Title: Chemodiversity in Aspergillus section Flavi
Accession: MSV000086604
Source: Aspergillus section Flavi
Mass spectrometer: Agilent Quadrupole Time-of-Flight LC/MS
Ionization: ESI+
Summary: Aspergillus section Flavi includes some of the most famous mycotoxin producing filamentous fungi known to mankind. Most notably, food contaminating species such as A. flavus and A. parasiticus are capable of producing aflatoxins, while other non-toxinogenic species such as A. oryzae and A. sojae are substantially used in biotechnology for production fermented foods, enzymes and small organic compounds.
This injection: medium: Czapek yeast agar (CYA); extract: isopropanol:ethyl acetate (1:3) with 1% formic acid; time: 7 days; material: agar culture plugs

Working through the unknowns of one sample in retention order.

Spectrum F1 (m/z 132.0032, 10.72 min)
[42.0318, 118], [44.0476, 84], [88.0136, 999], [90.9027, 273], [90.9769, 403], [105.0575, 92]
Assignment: Reads as inorganic or metal-containing ion. A better scan would help confirm this.

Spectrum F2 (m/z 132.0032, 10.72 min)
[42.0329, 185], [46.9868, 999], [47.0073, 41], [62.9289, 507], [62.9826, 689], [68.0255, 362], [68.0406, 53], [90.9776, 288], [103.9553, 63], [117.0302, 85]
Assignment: Reads as inorganic or metal-containing ion.

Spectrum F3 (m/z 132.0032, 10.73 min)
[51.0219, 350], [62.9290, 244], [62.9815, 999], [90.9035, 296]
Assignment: Reads as inorganic or metal-containing ion.

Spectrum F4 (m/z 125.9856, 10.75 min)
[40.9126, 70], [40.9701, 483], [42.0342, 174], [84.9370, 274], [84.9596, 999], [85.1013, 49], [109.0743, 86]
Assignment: Reads as inorganic or metal-containing ion.

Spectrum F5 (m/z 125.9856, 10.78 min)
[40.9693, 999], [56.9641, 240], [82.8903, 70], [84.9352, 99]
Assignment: Reads as inorganic or metal-containing ion. A better scan would help confirm this.

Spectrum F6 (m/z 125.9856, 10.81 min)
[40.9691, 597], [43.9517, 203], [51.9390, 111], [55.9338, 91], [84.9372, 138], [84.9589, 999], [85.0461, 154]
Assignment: Reads as inorganic or metal-containing ion. A better scan would help confirm this.

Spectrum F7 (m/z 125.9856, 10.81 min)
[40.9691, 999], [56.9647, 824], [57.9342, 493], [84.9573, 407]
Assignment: Reads as inorganic or metal-containing ion.

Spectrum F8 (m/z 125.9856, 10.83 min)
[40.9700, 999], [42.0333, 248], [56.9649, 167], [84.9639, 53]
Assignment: Reads as inorganic or metal-containing ion.

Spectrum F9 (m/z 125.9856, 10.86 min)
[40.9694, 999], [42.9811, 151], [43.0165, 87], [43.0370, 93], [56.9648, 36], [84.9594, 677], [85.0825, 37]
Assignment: Reads as inorganic or metal-containing ion.

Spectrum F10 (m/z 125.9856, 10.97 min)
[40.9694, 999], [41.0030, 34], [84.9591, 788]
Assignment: Reads as inorganic or metal-containing ion. A better scan would help confirm this.

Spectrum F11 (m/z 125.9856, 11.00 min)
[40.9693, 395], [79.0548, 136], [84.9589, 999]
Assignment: Reads as inorganic or metal-containing ion.

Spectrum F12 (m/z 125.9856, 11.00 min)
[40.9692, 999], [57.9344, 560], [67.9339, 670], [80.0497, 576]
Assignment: Reads as inorganic or metal-containing ion.

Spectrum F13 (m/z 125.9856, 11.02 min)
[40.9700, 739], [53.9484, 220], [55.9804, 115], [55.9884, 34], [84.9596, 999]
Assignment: Reads as inorganic or metal-containing ion.

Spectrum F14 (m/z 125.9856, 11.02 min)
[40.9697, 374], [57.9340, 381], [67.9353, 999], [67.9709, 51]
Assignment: Reads as inorganic or metal-containing ion.

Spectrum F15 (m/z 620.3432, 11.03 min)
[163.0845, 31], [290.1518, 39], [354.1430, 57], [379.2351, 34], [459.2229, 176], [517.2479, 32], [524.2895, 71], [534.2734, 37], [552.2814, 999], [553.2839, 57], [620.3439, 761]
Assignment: Losses from the precursor: C5H8 to 552.2814. Main product ions: 552.2814 C29H38N5O6+, 459.2229 C23H31N4O6+. Tentative composition C34H46N5O6+.

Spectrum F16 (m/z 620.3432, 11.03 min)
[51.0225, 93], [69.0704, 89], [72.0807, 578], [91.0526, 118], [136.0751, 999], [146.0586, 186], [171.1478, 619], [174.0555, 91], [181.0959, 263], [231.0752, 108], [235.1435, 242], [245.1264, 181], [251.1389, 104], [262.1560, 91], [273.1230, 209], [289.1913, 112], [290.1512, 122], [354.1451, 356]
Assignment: Tentative composition C34H46N5O6+. A better scan would help confirm this.

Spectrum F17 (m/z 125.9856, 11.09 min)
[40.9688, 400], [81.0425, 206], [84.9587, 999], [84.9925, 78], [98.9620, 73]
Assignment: Reads as inorganic or metal-containing ion.

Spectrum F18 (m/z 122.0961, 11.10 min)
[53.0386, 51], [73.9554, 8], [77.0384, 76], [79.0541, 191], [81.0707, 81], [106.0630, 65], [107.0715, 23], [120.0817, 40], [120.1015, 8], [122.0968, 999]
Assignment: Losses from the precursor: C2H7N to 77.0384. The ion is C8H12N+. A better scan would help confirm this.

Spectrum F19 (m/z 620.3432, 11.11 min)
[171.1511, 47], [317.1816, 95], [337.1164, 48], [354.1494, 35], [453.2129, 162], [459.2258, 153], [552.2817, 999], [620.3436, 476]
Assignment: Losses from the precursor: C5H8 to 552.2817. Fragments: 552.2817 C29H38N5O6+, 453.2129 C24H29N4O5+. Tentative composition C34H46N5O6+.

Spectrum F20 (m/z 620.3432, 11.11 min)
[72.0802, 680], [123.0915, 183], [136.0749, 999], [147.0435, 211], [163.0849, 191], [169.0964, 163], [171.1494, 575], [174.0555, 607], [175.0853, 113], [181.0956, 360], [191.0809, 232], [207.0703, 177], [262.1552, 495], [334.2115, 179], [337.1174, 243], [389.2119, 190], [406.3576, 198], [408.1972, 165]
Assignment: Tentative composition C34H46N5O6+. A better scan would help confirm this.

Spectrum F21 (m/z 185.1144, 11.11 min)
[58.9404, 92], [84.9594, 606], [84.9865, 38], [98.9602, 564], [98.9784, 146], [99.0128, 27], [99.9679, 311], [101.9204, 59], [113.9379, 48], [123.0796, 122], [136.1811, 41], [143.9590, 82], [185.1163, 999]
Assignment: Reads as inorganic or metal-containing ion.

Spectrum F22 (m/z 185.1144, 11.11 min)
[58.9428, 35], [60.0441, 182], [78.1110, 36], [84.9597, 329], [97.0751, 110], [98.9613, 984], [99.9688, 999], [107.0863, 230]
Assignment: Reads as inorganic or metal-containing ion.

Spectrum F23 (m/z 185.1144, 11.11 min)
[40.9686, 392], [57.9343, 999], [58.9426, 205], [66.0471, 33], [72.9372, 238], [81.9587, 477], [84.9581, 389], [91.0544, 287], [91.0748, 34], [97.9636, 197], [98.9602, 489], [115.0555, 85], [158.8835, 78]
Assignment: Reads as inorganic or metal-containing ion. A better scan would help confirm this.

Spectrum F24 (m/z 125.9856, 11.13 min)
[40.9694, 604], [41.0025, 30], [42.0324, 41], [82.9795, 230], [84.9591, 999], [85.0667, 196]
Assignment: Reads as inorganic or metal-containing ion.

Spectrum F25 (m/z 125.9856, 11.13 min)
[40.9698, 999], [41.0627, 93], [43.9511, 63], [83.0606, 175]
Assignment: Reads as inorganic or metal-containing ion.
